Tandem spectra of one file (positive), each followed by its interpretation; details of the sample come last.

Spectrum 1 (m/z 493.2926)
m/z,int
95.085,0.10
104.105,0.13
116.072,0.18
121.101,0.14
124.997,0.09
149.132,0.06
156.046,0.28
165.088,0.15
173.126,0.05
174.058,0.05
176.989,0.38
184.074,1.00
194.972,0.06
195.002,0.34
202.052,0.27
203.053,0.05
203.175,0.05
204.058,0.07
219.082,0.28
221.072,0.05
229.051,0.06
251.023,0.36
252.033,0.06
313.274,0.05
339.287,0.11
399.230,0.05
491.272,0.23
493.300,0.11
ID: By mass alone: 149.132 C11H17+, 121.101 C9H13+, 95.085 C7H11+. Retention 7.6 min.

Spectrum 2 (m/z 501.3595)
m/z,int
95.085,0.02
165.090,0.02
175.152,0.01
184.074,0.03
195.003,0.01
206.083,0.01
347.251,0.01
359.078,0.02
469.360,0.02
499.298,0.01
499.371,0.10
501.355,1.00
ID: Composition C29H50NaO5+; not identified further. This ion alone may not settle the call. Retention 7.6 min.

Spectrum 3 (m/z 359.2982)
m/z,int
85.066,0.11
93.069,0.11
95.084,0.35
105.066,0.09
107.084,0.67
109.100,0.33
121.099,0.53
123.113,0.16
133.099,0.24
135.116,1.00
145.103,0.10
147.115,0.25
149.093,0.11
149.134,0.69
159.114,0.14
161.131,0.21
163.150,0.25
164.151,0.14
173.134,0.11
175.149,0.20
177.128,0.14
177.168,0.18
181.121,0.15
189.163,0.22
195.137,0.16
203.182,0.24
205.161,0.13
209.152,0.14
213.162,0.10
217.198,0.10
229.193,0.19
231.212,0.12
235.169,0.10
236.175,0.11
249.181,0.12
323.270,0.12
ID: Composition C24H39O2+; not identified further. A better scan would help confirm this. Retention 7.8 min.

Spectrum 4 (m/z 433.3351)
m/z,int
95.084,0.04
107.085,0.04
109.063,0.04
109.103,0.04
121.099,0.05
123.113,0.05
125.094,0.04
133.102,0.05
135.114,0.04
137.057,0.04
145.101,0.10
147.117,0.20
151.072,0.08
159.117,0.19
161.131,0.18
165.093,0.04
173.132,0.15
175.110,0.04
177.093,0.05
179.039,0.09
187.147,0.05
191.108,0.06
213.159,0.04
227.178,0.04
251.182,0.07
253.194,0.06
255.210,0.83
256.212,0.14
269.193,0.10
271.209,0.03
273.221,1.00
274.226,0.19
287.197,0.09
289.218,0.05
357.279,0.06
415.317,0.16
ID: Tentatively Chlorogenin, CC1CCC2(OC1)OC1CC3C4CC(O)C5CC(O)CCC5(C)C4CCC3(C)C1C2C or a related isomer (C27H44O4, [M+H]+). A better scan would help confirm this. Retention 8.2 min.
Candidates for C27H44O4 [M+H]+, with the chance of each: Gitogenin, CC1CCC2(OC1)OC1CC3C4CCC5CC(O)C(O)CC5(C)C4CCC3(C)C1C2C, p=28%; 5beta-spirostan-1beta,3alpha-diol, CC1CCC2(OC1)OC1CC3C4CCC5CC(O)CC(O)C5(C)C4CCC3(C)C1C2C, p=6%; Digalogenin, CC1CCC2(OC1)OC1C(O)C3C4CCC5CC(O)CCC5(C)C4CCC3(C)C1C2C, p=6%; CC1CCC2(OC1)OC1CC3C4CCC5C(O)C(O)CCC5(C)C4CCC3(C)C1C2C, p=5%; Chlorogenin, CC1CCC2(OC1)OC1CC3C4CC(O)C5CC(O)CCC5(C)C4CCC3(C)C1C2C, p=5%; not listed, p=50%
Peak formulas, by exact mass: m/z 145.101 C11H13+; m/z 159.117 C12H15+; m/z 161.131 C12H17+; m/z 173.132 C13H17+; m/z 187.147 C14H19+; m/z 255.210 C19H27+; m/z 273.221 C19H29O+; m/z 415.317 C27H43O3+

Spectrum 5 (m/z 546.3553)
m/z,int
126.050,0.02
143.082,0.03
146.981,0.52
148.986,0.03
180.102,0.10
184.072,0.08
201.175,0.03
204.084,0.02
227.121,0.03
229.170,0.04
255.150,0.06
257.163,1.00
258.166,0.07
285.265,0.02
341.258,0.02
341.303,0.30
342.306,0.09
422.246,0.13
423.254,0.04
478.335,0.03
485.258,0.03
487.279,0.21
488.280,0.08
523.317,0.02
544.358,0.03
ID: A weak lead: LPC 18:0, C26H54NO7P, [M+Na]+. A better scan would help confirm this. Retention 8.3 min.
Peak formulas, by exact mass: m/z 146.981 C2H5NaO4P+; m/z 341.303 C21H41O3+; m/z 487.279 C23H45NaO7P+

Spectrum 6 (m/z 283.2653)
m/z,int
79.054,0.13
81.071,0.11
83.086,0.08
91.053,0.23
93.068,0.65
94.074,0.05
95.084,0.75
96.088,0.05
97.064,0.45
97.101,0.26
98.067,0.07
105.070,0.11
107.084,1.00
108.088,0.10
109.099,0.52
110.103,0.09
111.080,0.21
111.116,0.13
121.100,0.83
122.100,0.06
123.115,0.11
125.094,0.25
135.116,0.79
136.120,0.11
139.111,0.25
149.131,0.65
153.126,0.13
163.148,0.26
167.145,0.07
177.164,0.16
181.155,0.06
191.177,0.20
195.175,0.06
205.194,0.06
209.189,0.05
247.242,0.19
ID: Likely formula C18H34O2 ([M+H]+, ion C18H35O2+). Class: Fatty Acyls. Retention 8.6 min.
Peak formulas, by exact mass: m/z 79.054 C6H7+; m/z 83.086 C6H11+; m/z 91.053 C7H7+; m/z 93.068 C7H9+; m/z 95.084 C7H11+; m/z 97.064 C6H9O+; m/z 97.101 C7H13+; m/z 105.070 C8H9+; m/z 107.084 C8H11+; m/z 111.080 C7H11O+; m/z 111.116 C8H15+; m/z 121.100 C9H13+; m/z 135.116 C10H15+; m/z 139.111 C9H15O+; m/z 149.131 C11H17+; m/z 153.126 C10H17O+; m/z 205.194 C15H25+; m/z 209.189 C14H25O+

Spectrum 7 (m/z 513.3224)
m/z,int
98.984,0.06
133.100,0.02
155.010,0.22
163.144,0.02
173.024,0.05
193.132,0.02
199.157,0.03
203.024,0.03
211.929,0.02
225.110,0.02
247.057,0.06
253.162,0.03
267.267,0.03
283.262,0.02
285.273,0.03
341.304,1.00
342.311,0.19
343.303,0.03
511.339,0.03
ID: A weak lead: LPG 18:0, C24H49O9P, [M+H]+. Retention 8.7 min.
Peak formulas, by exact mass: m/z 98.984 H4O4P+; m/z 155.010 C3H8O5P+; m/z 247.057 C6H16O8P+; m/z 341.304 C21H41O3+

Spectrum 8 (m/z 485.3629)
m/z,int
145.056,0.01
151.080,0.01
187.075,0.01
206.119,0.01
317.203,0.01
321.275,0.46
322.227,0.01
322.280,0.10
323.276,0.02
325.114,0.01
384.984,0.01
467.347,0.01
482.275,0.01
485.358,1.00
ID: Best ion formula, uncertain: C29H50NaO4+. This ion alone may not settle the call. Retention 9.0 min.
Peak formulas, by exact mass: m/z 321.275 C19H38NaO2+; m/z 485.358 C29H50NaO4+ (precursor)

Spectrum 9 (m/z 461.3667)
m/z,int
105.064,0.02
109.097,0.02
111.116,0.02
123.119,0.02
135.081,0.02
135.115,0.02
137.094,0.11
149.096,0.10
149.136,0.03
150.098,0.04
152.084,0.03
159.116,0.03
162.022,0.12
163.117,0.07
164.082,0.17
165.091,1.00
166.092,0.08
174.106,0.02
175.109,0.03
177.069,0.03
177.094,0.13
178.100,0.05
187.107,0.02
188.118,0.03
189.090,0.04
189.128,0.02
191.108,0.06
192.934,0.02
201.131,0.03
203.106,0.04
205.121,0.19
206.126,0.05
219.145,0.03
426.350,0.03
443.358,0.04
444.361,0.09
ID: Composition C29H49O4+; not identified further. A better scan would help confirm this. Retention 10.7 min.

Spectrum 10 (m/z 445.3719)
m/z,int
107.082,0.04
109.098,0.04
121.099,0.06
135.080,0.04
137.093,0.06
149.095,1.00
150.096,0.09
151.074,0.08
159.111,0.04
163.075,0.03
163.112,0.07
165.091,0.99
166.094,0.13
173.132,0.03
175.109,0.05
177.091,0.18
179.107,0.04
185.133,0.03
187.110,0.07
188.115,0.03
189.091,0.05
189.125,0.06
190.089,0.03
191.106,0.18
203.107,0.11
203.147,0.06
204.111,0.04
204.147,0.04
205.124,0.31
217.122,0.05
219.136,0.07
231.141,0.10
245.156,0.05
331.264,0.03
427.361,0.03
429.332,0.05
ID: Composition C29H49O3+; not identified further. Class: Prenol lipids. A better scan would help confirm this. Retention 11.3 min.
Peak formulas, by exact mass: m/z 149.095 C10H13O+; m/z 151.074 C9H11O2+; m/z 165.091 C10H13O2+; m/z 179.107 C11H15O2+; m/z 187.110 C13H15O+; m/z 189.091 C12H13O2+; m/z 191.106 C12H15O2+; m/z 219.136 C14H19O2+; m/z 429.332 C28H45O3+

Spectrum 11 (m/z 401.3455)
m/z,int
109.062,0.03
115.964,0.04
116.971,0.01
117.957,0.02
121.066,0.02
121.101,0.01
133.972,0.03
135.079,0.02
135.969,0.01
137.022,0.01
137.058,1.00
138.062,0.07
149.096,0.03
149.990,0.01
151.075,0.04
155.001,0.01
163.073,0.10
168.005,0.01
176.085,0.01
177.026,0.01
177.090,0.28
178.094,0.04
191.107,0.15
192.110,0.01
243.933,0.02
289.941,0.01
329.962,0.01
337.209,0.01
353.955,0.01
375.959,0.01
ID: Formula candidates: C27H45O2+ (40% of fragment height). Assuming C27H45O2+: fragments: 177.090 C11H13O2+, 137.058 C8H9O2+. Retention 11.5 min.

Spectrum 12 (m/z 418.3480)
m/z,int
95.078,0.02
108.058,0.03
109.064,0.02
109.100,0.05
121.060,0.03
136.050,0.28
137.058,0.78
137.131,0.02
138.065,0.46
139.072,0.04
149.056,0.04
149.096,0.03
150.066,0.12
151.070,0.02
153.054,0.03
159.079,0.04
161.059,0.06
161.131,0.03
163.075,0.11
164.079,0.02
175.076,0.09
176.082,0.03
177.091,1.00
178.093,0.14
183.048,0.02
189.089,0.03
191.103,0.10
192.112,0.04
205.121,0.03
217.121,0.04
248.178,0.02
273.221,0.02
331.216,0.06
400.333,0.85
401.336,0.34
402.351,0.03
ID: Precursor loses H2O to 400.333. By mass alone: 138.065 C6H8N3O+. Retention 11.6 min.

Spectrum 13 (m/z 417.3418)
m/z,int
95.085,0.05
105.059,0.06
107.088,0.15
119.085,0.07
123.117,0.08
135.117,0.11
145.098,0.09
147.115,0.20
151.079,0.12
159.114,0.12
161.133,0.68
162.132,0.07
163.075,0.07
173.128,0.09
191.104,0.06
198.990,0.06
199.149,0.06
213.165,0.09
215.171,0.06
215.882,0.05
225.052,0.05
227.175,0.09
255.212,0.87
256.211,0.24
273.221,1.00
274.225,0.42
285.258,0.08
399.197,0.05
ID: By mass alone: 173.128 C8H17N2O2+, 135.117 C10H15+, 119.085 C9H11+, 95.085 C7H11+. Retention 11.8 min.

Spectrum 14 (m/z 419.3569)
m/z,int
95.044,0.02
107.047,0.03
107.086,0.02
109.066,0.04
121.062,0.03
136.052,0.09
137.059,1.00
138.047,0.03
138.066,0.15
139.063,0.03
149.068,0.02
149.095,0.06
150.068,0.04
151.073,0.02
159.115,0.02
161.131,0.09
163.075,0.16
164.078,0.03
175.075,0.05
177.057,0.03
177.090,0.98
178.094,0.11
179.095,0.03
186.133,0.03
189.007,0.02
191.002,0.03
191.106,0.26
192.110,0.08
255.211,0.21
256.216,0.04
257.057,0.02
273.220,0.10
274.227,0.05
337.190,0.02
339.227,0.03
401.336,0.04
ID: Tentatively Cc1cc(O)cc2c1OC(C)(CCCC(C)CCCC(C)CCCC(C)CO)CC2 or a related isomer (C27H46O3, [M+H]+). Class: Prenol lipids. Retention 11.9 min.
Candidates for C27H46O3 [M+H]+, with the chance of each: Cc1cc(O)cc2c1OC(C)(CCCC(C)CCCC(C)CCCC(C)CO)CC2, p=48%; not listed, p=52%
Peak formulas, by exact mass: m/z 137.059 C8H9O2+; m/z 149.095 C10H13O+; m/z 161.131 C12H17+; m/z 163.075 C10H11O2+; m/z 175.075 C11H11O2+; m/z 177.090 C11H13O2+; m/z 191.106 C12H15O2+; m/z 273.220 C19H29O+

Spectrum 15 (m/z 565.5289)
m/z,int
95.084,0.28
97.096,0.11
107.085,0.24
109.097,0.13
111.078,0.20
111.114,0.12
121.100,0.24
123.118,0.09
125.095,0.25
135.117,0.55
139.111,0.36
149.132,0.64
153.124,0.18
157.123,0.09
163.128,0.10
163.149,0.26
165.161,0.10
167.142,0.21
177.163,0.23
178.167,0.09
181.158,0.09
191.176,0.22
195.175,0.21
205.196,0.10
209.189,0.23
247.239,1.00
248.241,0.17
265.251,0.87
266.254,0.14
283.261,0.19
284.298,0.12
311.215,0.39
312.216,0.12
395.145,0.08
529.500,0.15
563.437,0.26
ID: Precursor loses 2 H2O to 529.500. By mass alone: 149.132 C11H17+, 139.111 C9H15O+, 107.085 C8H11+. Retention 12.1 min.

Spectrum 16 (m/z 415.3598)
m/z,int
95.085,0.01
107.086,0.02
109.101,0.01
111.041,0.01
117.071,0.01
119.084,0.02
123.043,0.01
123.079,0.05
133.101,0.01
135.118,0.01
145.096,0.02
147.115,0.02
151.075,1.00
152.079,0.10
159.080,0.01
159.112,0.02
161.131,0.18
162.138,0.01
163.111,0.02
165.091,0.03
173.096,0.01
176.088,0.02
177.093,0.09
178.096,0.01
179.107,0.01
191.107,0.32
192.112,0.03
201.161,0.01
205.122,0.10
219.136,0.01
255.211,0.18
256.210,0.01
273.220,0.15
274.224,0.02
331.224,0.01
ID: Best ion formula, uncertain: C28H47O2+. Class: Prenol lipids. Retention 12.3 min.
Candidates for C28H46O2 [M+H]+, with the chance of each: CC(C)=CCCC(C)CCCC(C)CCCC1(C)CCc2cc(O)c(C)c(C)c2O1, p=24%; CC(C)=CCCC(C)CCCC(C)CCCC1(C)CCc2c(C)c(O)cc(C)c2O1, p=13%; not listed, p=63%
Peak formulas, by exact mass: m/z 123.079 C8H11O+; m/z 151.075 C9H11O2+; m/z 161.131 C12H17+; m/z 191.107 C12H15O2+; m/z 273.220 C19H29O+

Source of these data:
Source: Homo sapiens and Solanum lycopersicum mixture
MS platform: maXis
Preparation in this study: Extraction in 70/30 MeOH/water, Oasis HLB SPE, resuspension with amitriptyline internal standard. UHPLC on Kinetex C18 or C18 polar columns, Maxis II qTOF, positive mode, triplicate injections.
Extract: 70/30 methanol/water, SPE Oasis HLB
Material: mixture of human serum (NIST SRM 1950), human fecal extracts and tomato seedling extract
Serum percent: 50
Title: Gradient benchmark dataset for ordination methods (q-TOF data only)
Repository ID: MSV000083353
